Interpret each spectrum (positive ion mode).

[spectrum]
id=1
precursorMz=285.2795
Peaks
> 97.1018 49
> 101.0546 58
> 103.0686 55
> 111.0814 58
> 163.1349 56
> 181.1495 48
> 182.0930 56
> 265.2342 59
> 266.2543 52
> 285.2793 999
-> Ion formula C18H37O2+; adduct and structure open. This scan alone may not settle the call. Eluted at 3.6 min.

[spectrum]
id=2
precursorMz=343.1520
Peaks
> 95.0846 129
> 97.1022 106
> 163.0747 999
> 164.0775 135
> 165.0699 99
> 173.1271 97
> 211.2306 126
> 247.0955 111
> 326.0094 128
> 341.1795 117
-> [M+H]+ of C20H22O5; a weak lead is Di(propylene glycol) dibenzoate, CC(COCC(C)OC(=O)c1ccccc1)OC(=O)c1ccccc1 or something close to it. Eluted at 3.6 min.
Ranked candidates for C20H22O5 [M+H]+: Di(propylene glycol) dibenzoate, CC(COCC(C)OC(=O)c1ccccc1)OC(=O)c1ccccc1: 0.43 | other: 0.57
Annotated peaks: 247.0955 C14H15O4+ (C6H8O lost) | 165.0699 C13H9+ (C7H14O5 lost) | 163.0747 C10H11O2+ (C10H12O3 lost) | 97.1022 C7H13+ | 95.0846 C7H11+

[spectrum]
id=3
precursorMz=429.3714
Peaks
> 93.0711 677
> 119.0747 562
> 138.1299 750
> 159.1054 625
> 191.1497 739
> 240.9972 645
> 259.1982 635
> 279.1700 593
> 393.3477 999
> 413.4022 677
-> Mass differences fit 2 H2O to 393.3477. Fragments with one fitting formula: 93.0711 C7H9+. No formula scored well. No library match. Eluted at 3.6 min.

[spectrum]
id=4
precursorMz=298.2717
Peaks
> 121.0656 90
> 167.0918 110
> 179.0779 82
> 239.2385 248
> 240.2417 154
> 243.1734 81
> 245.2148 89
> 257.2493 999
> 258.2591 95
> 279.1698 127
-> Tentative composition C18H36NO2+. Eluted at 3.6 min.
Annotated peaks: 257.2493 C16H33O2+ (C2H3N lost) | 239.2385 C16H31O+ (C2H5NO lost) | 121.0656 C8H9O+ (C10H27NO lost)

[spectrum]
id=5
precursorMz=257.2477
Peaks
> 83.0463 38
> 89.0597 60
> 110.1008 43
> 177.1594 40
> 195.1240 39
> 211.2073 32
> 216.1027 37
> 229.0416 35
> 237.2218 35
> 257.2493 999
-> Tentative composition C16H33O2+. Eluted at 3.6 min.

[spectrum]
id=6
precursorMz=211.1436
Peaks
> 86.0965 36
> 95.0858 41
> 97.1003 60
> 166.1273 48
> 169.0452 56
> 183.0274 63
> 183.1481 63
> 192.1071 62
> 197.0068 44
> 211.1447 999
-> Tentative composition C11H19N2O2+. Eluted at 3.7 min.

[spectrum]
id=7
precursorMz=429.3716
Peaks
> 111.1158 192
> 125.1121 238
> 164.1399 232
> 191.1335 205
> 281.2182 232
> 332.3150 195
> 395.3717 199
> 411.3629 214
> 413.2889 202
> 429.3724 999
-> Mass differences fit H2O to 411.3629. Fragments with one fitting formula: 111.1158 C8H15+. No formula scored well. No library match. Eluted at 3.7 min.

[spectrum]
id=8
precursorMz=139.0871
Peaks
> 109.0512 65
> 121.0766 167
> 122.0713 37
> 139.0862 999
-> Ion C7H11N2O+, likely [M+H]+ of C7H10N2O; structure open. Eluted at 3.7 min.
Ranked candidates for C7H10N2O [M+H]+: (5-cyclopropyl-1H-imidazol-2-yl)methanol, OCc1ncc(C2CC2)[nH]1: 0.09 | 6-methyl-6,7-dihydro-5H-pyrrolo[1,2-a]imidazol-7-ol, CC1Cn2ccnc2C1O: 0.04 | (2-cyclopropyl-1H-imidazol-5-yl)methanol, OCc1cnc(C2CC2)[nH]1: 0.04 | other: 0.83
Annotated peaks: 139.0862 C7H11N2O+ precursor | 121.0766 C7H9N2+ (H2O lost)

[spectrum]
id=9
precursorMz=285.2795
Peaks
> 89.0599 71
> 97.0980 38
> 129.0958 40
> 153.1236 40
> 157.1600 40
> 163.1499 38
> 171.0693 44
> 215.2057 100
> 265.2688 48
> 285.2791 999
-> Tentative composition C18H37O2+. This scan alone may not settle the call. Eluted at 3.8 min.

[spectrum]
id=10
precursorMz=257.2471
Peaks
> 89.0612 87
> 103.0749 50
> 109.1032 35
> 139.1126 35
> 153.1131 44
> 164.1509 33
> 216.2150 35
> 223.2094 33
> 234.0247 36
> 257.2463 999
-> Tentative composition C16H33O2+. Eluted at 3.8 min.

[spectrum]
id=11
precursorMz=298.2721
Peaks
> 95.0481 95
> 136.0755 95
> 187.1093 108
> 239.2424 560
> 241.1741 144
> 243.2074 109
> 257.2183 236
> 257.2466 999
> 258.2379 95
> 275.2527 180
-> Tentative composition C18H36NO2+. Eluted at 3.8 min.

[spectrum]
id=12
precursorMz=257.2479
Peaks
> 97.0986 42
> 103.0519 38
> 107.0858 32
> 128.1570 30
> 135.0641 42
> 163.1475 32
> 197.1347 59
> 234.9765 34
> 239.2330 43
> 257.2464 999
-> Tentative composition C16H33O2+. This scan alone may not settle the call. Eluted at 3.8 min.

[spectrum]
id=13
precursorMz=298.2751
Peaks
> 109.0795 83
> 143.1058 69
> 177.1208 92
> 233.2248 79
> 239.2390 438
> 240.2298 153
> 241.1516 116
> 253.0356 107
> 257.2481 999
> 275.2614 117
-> Tentative composition C18H36NO2+. Eluted at 3.9 min.
Annotated peaks: 257.2481 C16H33O2+ (C2H3N lost) | 240.2298 C15H30NO+ (C3H6O lost) | 239.2390 C16H31O+ (C2H5NO lost) | 233.2248 C17H29+ (CH7NO2 lost) | 143.1058 C8H15O2+ (C10H21N lost)

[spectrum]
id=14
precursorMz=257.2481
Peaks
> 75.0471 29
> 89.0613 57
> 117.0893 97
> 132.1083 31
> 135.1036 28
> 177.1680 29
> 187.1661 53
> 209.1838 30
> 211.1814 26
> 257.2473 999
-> Tentative composition C16H33O2+. This scan alone may not settle the call. Eluted at 3.9 min.

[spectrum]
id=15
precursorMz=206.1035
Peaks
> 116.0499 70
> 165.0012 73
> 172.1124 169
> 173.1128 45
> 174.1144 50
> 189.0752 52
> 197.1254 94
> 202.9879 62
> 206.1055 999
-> Tentative composition C9H20NS2+. Eluted at 3.9 min.

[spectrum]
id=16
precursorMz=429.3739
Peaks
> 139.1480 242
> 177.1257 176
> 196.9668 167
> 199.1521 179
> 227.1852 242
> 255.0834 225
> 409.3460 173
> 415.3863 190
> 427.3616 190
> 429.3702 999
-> Fragments with one fitting formula: 139.1480 C10H19+. No formula scored well. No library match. Eluted at 4.0 min.

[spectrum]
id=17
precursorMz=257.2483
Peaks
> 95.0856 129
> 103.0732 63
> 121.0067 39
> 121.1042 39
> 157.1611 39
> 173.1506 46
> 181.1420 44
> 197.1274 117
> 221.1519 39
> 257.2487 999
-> Tentative composition C16H33O2+. This scan alone may not settle the call. Eluted at 4.0 min.

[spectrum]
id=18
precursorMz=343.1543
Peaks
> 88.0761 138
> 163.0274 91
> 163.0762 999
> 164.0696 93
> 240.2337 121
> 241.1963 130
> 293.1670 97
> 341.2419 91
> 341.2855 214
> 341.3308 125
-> [M+H]+ of C20H22O5; a weak lead is Di(propylene glycol) dibenzoate, CC(COCC(C)OC(=O)c1ccccc1)OC(=O)c1ccccc1 or something close to it. This scan alone may not settle the call. Eluted at 4.1 min.
Ranked candidates for C20H22O5 [M+H]+: Di(propylene glycol) dibenzoate, CC(COCC(C)OC(=O)c1ccccc1)OC(=O)c1ccccc1: 0.31 | 3-(3-benzoyloxypropoxy)propyl benzoate, O=C(OCCCOCCCOC(=O)c1ccccc1)c1ccccc1: 0.04 | 2-(2-benzoyloxypropoxy)propyl benzoate, CC(COC(=O)c1ccccc1)OCC(C)OC(=O)c1ccccc1: 0.04 | other: 0.61
Annotated peaks: 163.0762 C10H11O2+ (C10H12O3 lost)

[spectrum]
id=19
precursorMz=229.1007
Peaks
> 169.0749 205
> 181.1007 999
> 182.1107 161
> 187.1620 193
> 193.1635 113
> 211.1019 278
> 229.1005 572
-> Formula candidates: C18H13+, score 0.10. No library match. Eluted at 4.1 min.

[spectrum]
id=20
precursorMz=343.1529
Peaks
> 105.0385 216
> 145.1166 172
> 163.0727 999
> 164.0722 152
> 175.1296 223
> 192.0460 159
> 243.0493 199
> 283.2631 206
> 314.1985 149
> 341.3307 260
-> Tentative composition C20H23O5+. This scan alone may not settle the call. Some main peaks are unassigned, so the spectrum may be mixed. Eluted at 4.2 min.

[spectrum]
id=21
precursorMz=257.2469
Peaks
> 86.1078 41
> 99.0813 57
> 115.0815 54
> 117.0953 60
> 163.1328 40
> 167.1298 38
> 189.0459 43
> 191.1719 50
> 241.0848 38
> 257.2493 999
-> Tentative composition C16H33O2+. This scan alone may not settle the call. Eluted at 4.2 min.

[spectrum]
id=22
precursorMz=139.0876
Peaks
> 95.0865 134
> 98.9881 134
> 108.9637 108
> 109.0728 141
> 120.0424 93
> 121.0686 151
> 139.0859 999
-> Ion formula C7H11N2O+; adduct and structure open. This scan alone may not settle the call. Eluted at 4.2 min.

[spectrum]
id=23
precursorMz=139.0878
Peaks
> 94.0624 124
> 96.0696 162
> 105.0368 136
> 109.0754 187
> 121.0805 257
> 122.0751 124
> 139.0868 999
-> Tentative composition C7H11N2O+. This scan alone may not settle the call. Eluted at 4.3 min.

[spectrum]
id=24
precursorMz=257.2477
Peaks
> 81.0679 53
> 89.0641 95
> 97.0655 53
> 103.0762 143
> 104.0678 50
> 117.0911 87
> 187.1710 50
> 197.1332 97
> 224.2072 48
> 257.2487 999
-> Tentative composition C16H33O2+. Eluted at 4.3 min.

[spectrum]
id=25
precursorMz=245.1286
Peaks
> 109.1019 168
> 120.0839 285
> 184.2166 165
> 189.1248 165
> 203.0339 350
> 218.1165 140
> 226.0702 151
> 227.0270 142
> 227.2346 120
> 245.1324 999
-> Mass differences fit HCN to 218.1165. Fragments with one fitting formula: 109.1019 C8H13+. No formula scored well. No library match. Eluted at 4.3 min.

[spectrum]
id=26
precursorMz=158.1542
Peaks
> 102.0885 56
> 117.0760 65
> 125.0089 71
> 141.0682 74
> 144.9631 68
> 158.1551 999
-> Ion formula C9H20NO+; adduct and structure open. This scan alone may not settle the call. Eluted at 4.4 min.

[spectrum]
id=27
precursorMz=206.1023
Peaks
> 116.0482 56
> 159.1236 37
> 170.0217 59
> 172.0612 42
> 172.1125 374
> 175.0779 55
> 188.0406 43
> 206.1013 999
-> Tentative composition C9H20NS2+. Eluted at 4.4 min.

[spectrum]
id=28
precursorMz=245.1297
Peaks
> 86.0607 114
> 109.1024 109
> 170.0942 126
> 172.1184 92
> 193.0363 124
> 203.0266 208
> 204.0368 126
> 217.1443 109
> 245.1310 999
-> Tentative composition C14H17N2O2+. This scan alone may not settle the call. Eluted at 4.4 min.

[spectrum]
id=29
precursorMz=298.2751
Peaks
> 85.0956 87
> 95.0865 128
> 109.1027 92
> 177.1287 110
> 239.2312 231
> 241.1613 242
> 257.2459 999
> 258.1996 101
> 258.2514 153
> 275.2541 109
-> Tentative composition C18H36NO2+. Eluted at 4.4 min.
Annotated peaks: 257.2459 C16H33O2+ (C2H3N lost) | 109.1027 C8H13+ (C10H23NO2 lost) | 95.0865 C7H11+

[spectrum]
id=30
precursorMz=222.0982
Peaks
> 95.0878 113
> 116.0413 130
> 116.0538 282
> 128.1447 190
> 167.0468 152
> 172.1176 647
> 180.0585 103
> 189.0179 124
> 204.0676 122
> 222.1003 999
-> No formula scored well. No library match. Eluted at 4.5 min.

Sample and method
MS platform: maXis
Run type: blank
Project: Staphylococcus healthy skin isolates
Accession: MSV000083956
